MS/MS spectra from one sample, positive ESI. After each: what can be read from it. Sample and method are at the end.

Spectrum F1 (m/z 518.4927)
182.1906  7% <C12H24N+>, 183.1885  9%, 189.1675  7%, 238.2486  4%, 252.0456  3%, 252.2309  27% <C16H30NO+>, 253.0485  4%, 266.2884  2%, 294.3156  4%, 303.2984  3%, 311.2202  3%, 312.3257  100% <C20H42NO+>, 313.3241  13%, 313.7256  3%, 380.3898  3%, 389.4216  3%, 437.7296  5%, 448.4518  78% <C30H58NO+>, 448.5021  4%, 449.2834  3%, 449.4586  25%, 449.5056  3%, 450.4553  6%, 456.4354  3%, 460.2525  4%, 475.4005  3%, 485.3558  3%, 489.2688  4%, 497.2592  2%, 507.4551  2%, 515.3529  4%, 516.3080  3%, 518.4940  3% <C34H64NO2+ precursor>
Best ion formula, uncertain: C34H64NO2+. This scan alone may not settle the call. tR 10.7 min.

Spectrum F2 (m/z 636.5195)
176.1136  4%, 179.0728  3%, 190.1232  20% <C12H16NO+>, 191.1060  3%, 192.1386  42% <C12H18NO+>, 193.1414  11%, 194.1259  3%, 202.1210  3%, 218.1193  13%, 225.0813  13%, 234.0368  3%, 236.1287  14% <C13H18NO3+>, 237.1321  9% <C10H21O6+>, 254.1310  3%, 262.0977  5%, 263.1075  4%, 264.1221  100% <C14H18NO4+>, 265.1259  28%, 266.1347  3%, 275.9189  3%, 282.1271  8%, 283.1339  8% <C18H19O3+>, 297.2803  4%, 306.1672  3%, 327.0758  17%, 328.0900  3%, 389.2947  3%, 410.2288  4%, 453.2193  19%, 454.2187  5%, 579.3585  38%, 580.3687  18%, 616.3844  3%, 633.4849  5%, 634.4070  4%, 634.4793  4%
Best ion formula, uncertain: C38H70NO6+. This scan alone may not settle the call. tR 10.5 min.

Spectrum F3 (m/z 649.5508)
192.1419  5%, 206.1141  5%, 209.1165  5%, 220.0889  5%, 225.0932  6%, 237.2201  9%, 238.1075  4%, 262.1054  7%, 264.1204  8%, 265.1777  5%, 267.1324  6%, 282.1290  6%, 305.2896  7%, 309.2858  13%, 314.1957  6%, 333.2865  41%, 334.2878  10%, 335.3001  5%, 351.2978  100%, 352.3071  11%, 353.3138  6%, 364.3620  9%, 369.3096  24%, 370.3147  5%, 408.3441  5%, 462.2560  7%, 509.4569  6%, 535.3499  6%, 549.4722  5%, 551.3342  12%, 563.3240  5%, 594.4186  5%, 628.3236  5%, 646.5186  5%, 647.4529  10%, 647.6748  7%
Best ion formula, uncertain: C39H73N2O5+. tR 10.6 min.

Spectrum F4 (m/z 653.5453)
190.1223  12% <C12H16NO+>, 191.1270  3%, 192.1375  20% <C12H18NO+>, 218.1177  5% <C13H16NO2+>, 236.1288  18% <C13H18NO3+>, 237.1289  3%, 246.1153  2%, 254.1379  2%, 264.1229  100% <C14H18NO4+>, 265.1284  13%, 266.1335  2%, 282.1331  17% <C14H20NO5+>, 283.1373  3%, 482.3786  2%, 546.3734  3%
Best ion formula, uncertain: C38H73N2O6+. Another ion of the same compound would help confirm this. tR 10.5 min.

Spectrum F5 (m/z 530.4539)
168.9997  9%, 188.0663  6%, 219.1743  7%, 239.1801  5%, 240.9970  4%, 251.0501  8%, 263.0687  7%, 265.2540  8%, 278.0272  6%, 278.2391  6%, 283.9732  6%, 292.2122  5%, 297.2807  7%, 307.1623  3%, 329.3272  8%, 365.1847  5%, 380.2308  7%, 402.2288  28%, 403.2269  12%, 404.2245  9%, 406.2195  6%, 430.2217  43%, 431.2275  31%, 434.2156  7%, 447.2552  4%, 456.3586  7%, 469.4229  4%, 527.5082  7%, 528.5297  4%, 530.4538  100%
Best ion formula, uncertain: C32H61NNaO3+. Another ion of the same compound would help confirm this. Some main peaks are unassigned, so the spectrum may be mixed. tR 10.4 min.

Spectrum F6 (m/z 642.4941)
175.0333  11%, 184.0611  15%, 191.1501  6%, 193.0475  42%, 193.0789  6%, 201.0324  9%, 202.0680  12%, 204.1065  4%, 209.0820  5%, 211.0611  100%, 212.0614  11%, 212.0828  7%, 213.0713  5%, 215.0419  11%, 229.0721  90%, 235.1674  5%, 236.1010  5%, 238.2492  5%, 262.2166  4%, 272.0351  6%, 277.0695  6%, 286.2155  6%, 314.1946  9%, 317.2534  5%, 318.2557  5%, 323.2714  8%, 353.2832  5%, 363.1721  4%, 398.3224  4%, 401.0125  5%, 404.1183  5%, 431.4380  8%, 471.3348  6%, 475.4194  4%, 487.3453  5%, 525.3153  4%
Best ion formula, uncertain: C36H68NO8+. This spectrum alone may not be enough to confirm it. tR 10.3 min.

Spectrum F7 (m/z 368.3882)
165.0703  8%, 199.9689  28%, 284.2462  9%, 284.2935  100% <C18H38NO+>, 285.2957  24%, 355.2315  10%, 366.3701  10%, 368.3869  85% <C24H50NO+ precursor>
Ion C24H50NO+, likely [M+H]+ of C24H49NO; structure open. This scan alone may not settle the call. tR 10.4 min.

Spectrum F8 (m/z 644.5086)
177.0551  3%, 185.0805  5% <C9H13O4+>, 193.0526  9%, 195.0652  10% <C10H11O4+>, 211.0579  8%, 213.0754  100% <C10H13O5+>, 214.0822  4%, 215.0484  3%, 229.0717  5%, 231.0891  3%, 253.0712  3%, 378.2356  2%, 535.3226  8%, 536.3229  3%
Best ion formula, uncertain: C36H70NO8+. This scan alone may not settle the call. tR 10.3 min.

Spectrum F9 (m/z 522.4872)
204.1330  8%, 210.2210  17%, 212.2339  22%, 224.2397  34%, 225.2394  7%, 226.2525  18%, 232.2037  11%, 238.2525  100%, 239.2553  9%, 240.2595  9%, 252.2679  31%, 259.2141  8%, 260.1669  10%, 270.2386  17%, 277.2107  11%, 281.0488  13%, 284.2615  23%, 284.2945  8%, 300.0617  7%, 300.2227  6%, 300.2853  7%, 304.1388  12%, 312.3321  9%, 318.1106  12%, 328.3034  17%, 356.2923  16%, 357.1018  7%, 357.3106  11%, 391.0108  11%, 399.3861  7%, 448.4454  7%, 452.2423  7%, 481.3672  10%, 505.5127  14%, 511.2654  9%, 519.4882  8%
A weak lead: Cer 33:2;O2, C33H63NO3, [M+H]+. tR 10.7 min.

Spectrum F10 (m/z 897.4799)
205.1208  5%, 206.1218  4%, 249.1032  3%, 279.2392  4%, 341.0079  3%, 415.1744  12% <C23H27O7+>, 416.1716  5%, 417.1703  4% <C26H25O5+>, 458.1932  5%, 471.2357  6% <C27H35O7+>, 472.2378  4%, 563.2280  100% <C32H35O9+>, 564.2375  32% <C32H36O9+•>, 564.3520  3%, 565.2344  2%, 566.2433  3%, 568.1367  3%, 619.2885  56% <C36H43O9+>, 620.2841  11% <C32H44O12+•>, 621.2975  5%, 675.2430  2%, 675.3462  31%, 676.3554  11%, 677.3527  7%, 711.2969  9%, 712.3039  3%, 712.6794  3%, 731.4042  9%, 768.3656  4%, 844.1827  3%, 881.4805  4%, 895.8818  3%
Best ion formula, uncertain: C53H69O12+. tR 10.7 min.
Structure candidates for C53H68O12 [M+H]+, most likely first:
CC(C)(C)c1cc(CCC(=O)OCC(COC(=O)CCc2ccc(O)cc2)(COC(=O)CCc2ccc(O)cc2)COC(=O)CCc2cc(C(C)(C)C)c(O)c(C(C)(C)C)c2)ccc1O (in silico): 0.14
not listed: 0.86

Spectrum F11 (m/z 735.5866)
267.0956  6%, 279.1348  21% <C14H19N2O4+>, 280.1386  6%, 297.1487  9% <C19H21O3+>, 335.2745  6% <C25H35+>, 391.2624  100% <C27H35O2+>, 392.2564  16% <C26H34NO2+>, 394.9054  3%, 409.2714  10%, 476.3813  8%, 493.3944  11%, 521.3929  5% <C30H53N2O5+>, 522.4047  4%, 624.4523  4%, 625.4573  7%, 651.5303  20% <C38H71N2O6+>, 652.5117  11% <C38H70NO7+>, 711.9688  7%, 731.4023  4%, 732.4261  7%, 733.4105  10%, 733.4478  7%, 733.5420  8%, 735.5861  35% <C43H79N2O7+ precursor>
Best ion formula, uncertain: C43H79N2O7+. tR 10.7 min.

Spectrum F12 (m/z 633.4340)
181.0507  2%, 188.1494  2%, 197.0875  2%, 207.1646  1%, 215.0518  2% <C7H12NaO6+>, 223.0464  2%, 224.0601  3%, 224.2375  2%, 236.1905  2%, 239.0530  2% <C9H12NaO6+>, 241.0694  4% <C11H13O6+>, 246.9949  1%, 278.2953  1%, 305.2089  2% <C17H30NaO3+>, 327.3236  1%, 357.0589  2%, 371.2087  3%, 377.3186  2%, 394.4162  1%, 403.2538  2%, 409.1861  5%, 423.3005  2%, 462.2521  2%, 521.3079  30% <C27H46NaO8+>, 522.3120  9%, 522.5101  2%, 523.3087  3%, 524.3229  2%, 549.5302  2%, 574.8242  2%, 577.3754  2%, 578.3694  2%, 579.3846  1% <C31H56NaO8+>, 580.1631  2%, 631.4926  2%, 633.4332  100% <C35H62NaO8+ precursor>
Best ion formula, uncertain: C35H62NaO8+. tR 10.2 min.

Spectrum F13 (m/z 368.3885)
228.2369  4%, 238.2574  4%, 256.2650  6%, 274.0320  2%, 284.2952  47% <C18H38NO+>, 285.2942  7%, 299.2209  3%, 302.3152  4%, 310.1938  4%, 312.3235  4%, 366.2249  3%, 366.3706  6%, 368.3873  100% <C24H50NO+ precursor>
Ion C24H50NO+, likely [M+H]+ of C24H49NO; structure open. This scan alone may not settle the call. tR 10.2 min.

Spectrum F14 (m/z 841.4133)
219.1773  13%, 220.1727  6%, 283.1188  10%, 341.2017  7%, 364.1055  12%, 415.1758  15% <C23H27O7+>, 417.2058  6% <C27H29O4+>, 458.1852  11% <C32H26O3+•>, 478.5110  4%, 563.2270  100% <C32H35O9+>, 564.2290  29%, 619.2866  42% <C36H43O9+>, 620.3005  19%, 621.3145  9%, 668.1244  7%, 675.3549  24% <C40H51O9+>, 684.5923  3%, 711.2896  9%, 809.8194  3%
[M+H]+ of C49H60O12; best candidate, uncertain: CC(C)(C)c1cc(CCC(=O)OCC(COC(=O)CCc2ccc(O)cc2)(COC(=O)CCc2ccc(O)cc2)COC(=O)CCc2ccc(O)cc2)cc(C(C)(C)C)c1O. Class: Carboxylic acids and derivatives. This scan alone may not settle the call. tR 10.7 min.
Structure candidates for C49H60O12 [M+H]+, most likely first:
CC(C)(C)c1cc(CCC(=O)OCC(COC(=O)CCc2ccc(O)cc2)(COC(=O)CCc2ccc(O)cc2)COC(=O)CCc2ccc(O)cc2)cc(C(C)(C)C)c1O: 0.58
not listed: 0.42

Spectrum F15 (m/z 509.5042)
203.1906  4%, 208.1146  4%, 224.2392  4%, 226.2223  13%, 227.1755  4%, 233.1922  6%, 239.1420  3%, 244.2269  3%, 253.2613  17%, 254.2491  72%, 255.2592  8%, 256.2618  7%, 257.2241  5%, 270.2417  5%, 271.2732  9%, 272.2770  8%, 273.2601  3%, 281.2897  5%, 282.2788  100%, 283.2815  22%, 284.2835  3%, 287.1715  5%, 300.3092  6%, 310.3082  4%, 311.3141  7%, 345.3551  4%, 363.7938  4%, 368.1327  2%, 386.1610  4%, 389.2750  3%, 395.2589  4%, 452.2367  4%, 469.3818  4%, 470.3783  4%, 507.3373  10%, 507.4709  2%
Composition C32H65N2O2+; not identified further. This scan alone may not settle the call. tR 10.6 min.

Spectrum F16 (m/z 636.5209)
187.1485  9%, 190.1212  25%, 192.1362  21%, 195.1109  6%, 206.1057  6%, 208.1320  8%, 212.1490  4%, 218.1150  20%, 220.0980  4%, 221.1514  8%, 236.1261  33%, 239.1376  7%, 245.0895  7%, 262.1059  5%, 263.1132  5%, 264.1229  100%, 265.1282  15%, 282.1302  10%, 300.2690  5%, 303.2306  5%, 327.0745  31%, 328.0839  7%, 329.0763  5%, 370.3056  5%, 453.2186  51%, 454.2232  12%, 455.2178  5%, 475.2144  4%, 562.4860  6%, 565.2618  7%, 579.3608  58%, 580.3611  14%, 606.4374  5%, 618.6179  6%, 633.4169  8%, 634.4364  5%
Best ion formula, uncertain: C38H70NO6+. This scan alone may not settle the call. tR 10.5 min.

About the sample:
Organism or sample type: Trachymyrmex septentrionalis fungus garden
MS platform: maXis
Material: fungus garden
Method: C18 reversed phase, ESI, maXis Q-TOF
Extract: dichloromethane/methanol
Dataset: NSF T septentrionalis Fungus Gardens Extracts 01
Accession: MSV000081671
